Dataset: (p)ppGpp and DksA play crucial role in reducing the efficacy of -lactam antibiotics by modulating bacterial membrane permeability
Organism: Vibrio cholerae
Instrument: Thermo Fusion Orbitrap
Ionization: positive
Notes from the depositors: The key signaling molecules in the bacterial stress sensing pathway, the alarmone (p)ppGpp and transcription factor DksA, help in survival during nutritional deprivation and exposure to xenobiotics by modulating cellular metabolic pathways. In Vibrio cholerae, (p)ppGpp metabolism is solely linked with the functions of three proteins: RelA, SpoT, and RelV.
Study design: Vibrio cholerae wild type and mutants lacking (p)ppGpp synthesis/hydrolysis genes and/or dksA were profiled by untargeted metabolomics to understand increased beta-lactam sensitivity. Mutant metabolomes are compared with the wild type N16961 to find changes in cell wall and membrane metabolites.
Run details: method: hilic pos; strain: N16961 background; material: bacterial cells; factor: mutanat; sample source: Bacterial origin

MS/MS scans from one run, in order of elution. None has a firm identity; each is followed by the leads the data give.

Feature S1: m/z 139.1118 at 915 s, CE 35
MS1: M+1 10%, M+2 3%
peak(59.9350, 8); peak(69.0339, 100) = C4H5O+; peak(78.0182, 9); peak(93.9714, 8); peak(94.9299, 18); peak(97.0652, 15) = C6H9O+; peak(103.0652, 9); peak(121.0401, 8); peak(139.1125, 75) = C9H15O+ precursor
Annotation: C9H15O+; most likely C9H14O as [M+H]+. No structure assigned. A better scan would help confirm this.
Possible structures for C9H14O [M+H]+ (probability): Isophorone, CC1=CC(=O)CC(C)(C)C1 (0.43); 6-methylocta-2,5-dien-4-one, CC=CC(=O)C=C(C)CC (0.05); none of these (0.52)

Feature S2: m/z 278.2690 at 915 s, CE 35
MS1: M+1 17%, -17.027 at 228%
peak(57.0702, 24) = C4H9+; peak(59.0495, 86) = C3H7O+; peak(71.0859, 40) = C5H11+; peak(85.1016, 32) = C6H13+; peak(103.0759, 100) = C5H11O2+; peak(121.0864, 22) = C5H13O3+; peak(149.0239, 15); peak(219.0575, 8)
Annotation: [M+NH4]+ of C15H32O3; a weak lead is 1-[2-(2-methoxyethoxy)ethoxy]decane, CCCCCCCCCCOCCOCCOC or something close to it. Likely class: Organooxygen compounds.
Possible structures for C15H32O3 [M+NH4]+ (probability): 1-[2-(2-methoxyethoxy)ethoxy]decane, CCCCCCCCCCOCCOCCOC (0.52); 2-(1-decoxypropan-2-yloxy)ethanol, CCCCCCCCCCOCC(C)OCCO (0.04); none of these (0.44)

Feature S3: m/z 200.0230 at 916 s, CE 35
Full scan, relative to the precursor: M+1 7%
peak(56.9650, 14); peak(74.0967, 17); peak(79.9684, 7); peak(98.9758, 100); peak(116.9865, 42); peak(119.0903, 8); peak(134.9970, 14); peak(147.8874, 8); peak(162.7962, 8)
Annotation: Likely inorganic or metal-containing ion.

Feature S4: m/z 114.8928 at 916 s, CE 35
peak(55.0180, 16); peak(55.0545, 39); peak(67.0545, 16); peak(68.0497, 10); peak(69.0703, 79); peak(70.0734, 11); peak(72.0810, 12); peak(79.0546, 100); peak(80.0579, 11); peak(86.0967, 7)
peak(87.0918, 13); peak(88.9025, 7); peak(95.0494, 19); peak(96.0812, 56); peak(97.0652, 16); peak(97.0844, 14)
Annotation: No confident match or formula. The spectrum may be mixed.

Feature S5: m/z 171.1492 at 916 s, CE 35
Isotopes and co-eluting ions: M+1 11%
peak(55.0545, 34) = C4H7+; peak(72.0448, 100) = C3H6NO+; peak(89.0712, 45) = C3H9N2O+; peak(94.9299, 25); peak(112.8959, 22); peak(117.0791, 17); peak(161.1628, 14); peak(171.1497, 28) = C9H19N2O+ precursor
Annotation: Tentatively 3-Cyclohexyl-1,1-dimethylurea, CN(C)C(=O)NC1CCCCC1 (C9H18N2O, [M+H]+).
Possible structures for C9H18N2O [M+H]+ (probability): 3-Cyclohexyl-1,1-dimethylurea, CN(C)C(=O)NC1CCCCC1 (0.59); N,N,4,4,6-pentamethyl-5,6-dihydro-1,3-oxazin-2-amine, CC1CC(C)(C)N=C(N(C)C)O1 (0.05); none of these (0.36)

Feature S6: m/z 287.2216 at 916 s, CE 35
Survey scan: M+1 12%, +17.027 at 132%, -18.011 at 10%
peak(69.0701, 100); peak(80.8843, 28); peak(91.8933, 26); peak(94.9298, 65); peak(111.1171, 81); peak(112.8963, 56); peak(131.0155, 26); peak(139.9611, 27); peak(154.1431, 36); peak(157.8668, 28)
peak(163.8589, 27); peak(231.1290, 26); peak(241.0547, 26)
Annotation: Ion formula C16H31O4+; adduct and structure open. A better scan would help confirm this. Some main peaks are unassigned, so the spectrum may be mixed.

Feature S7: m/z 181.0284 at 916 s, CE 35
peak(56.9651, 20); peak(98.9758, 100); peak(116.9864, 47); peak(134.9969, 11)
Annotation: Likely inorganic or metal-containing ion.

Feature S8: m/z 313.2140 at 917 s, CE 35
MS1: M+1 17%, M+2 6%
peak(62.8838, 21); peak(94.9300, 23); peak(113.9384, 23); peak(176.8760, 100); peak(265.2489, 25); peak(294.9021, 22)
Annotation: Ion formula C16H34KO3+; adduct and structure open. Another ion of the same compound would help confirm this. Some main peaks are unassigned, so the spectrum may be mixed.

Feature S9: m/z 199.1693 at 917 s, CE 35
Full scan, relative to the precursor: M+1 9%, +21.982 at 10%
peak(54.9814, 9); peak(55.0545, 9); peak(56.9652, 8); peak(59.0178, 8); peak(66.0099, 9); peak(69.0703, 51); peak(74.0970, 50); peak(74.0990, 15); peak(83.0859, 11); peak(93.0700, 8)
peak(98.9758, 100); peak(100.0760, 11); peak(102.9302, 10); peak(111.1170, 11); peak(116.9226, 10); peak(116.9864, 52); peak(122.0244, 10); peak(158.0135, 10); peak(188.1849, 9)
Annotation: Ion formula probably C12H23O2+. Some main peaks are unassigned, so the spectrum may be mixed.

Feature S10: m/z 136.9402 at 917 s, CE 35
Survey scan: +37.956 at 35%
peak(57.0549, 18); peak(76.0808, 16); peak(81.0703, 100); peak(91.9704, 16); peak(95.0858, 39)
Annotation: Not annotated.

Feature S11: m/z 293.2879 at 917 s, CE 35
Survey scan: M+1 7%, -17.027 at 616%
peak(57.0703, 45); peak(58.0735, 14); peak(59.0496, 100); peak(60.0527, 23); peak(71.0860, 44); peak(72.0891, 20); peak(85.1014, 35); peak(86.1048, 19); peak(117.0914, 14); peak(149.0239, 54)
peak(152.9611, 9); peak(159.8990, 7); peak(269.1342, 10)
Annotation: C16H38NO3+; most likely C16H34O3 as [M+NH4]+. No structure assigned. The selected precursor is its M+1 isotope peak.

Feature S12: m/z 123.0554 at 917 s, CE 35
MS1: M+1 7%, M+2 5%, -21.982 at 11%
peak(58.0404, 17); peak(79.1131, 19); peak(80.0498, 73) = C5H6N+; peak(96.0448, 23) = C5H6NO+; peak(123.0558, 100) = C6H7N2O+ precursor
Annotation: [M+H]+ of C6H6N2O; a weak lead is Isonicotinamide, NC(=O)c1ccncc1 or something close to it.
Possible structures for C6H6N2O [M+H]+ (probability): Nicotinamide, NC(=O)c1cccnc1 (0.30); Isonicotinamide, NC(=O)c1ccncc1 (0.30); none of these (0.40)

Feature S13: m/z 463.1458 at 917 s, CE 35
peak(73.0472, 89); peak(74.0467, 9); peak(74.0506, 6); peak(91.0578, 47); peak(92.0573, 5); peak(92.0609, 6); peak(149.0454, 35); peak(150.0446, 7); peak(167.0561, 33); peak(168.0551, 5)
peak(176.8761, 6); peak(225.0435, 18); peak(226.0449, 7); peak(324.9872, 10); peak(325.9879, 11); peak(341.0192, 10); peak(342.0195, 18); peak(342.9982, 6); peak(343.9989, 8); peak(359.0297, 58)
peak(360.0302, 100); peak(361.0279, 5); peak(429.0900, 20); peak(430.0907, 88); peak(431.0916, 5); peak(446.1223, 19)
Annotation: Likely siloxane background ion.

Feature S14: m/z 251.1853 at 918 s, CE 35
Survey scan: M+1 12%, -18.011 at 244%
peak(57.0338, 10) = C3H5O+; peak(59.0495, 100) = C3H7O+; peak(68.8945, 6); peak(115.9416, 5); peak(117.0912, 9) = C6H13O2+; peak(124.8676, 6); peak(176.8757, 20); peak(184.0528, 6)
Annotation: Tentatively Tetrapropylene glycol, CC(O)COC(C)COC(C)COC(C)CO (C12H26O5, [M+H]+). Likely class: Organooxygen compounds.
Possible structures for C12H26O5 [M+H]+ (probability): Tetrapropylene glycol, CC(O)COC(C)COC(C)COC(C)CO (0.53); CC(O)COC(C)COCC(C)OCC(C)O (0.06); 1-[2-[2-(2-hydroxypropoxy)propoxy]propoxy]propan-2-ol, CC(O)COCC(C)OCC(C)OCC(C)O (0.05); CC(O)COCC(C)OC(C)COCC(C)O (0.05); 3-[3-[3-(3-hydroxypropoxy)propoxy]propoxy]propan-1-ol, OCCCOCCCOCCCOCCCO (0.05); none of these (0.26)

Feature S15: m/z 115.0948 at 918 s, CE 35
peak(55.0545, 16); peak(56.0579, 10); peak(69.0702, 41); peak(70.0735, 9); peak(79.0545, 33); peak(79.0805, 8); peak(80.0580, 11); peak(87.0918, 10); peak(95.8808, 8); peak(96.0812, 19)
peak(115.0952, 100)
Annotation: Tentatively Caprolactam, OC1=NCCCCC1 (C6H11NO, [M+H]+). The selected precursor is its M+1 isotope peak. The spectrum may be mixed.

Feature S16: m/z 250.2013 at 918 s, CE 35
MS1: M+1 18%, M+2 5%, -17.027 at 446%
peak(57.0338, 100) = C3H5O+; peak(59.0495, 40) = C3H7O+; peak(115.0756, 9) = C6H11O2+; peak(157.1226, 13) = C9H17O2+; peak(176.8757, 21); peak(204.8963, 6)
Annotation: Ion formula probably C12H28NO4+.
Possible structures for C12H24O4 [M+NH4]+ (probability): C=CCOCC(C)OCC(C)OCC(C)O (0.31); 2-[2-(2-prop-2-enoxypropoxy)propoxy]propan-1-ol, C=CCOC(C)COC(C)COC(C)CO (0.05); none of these (0.64)
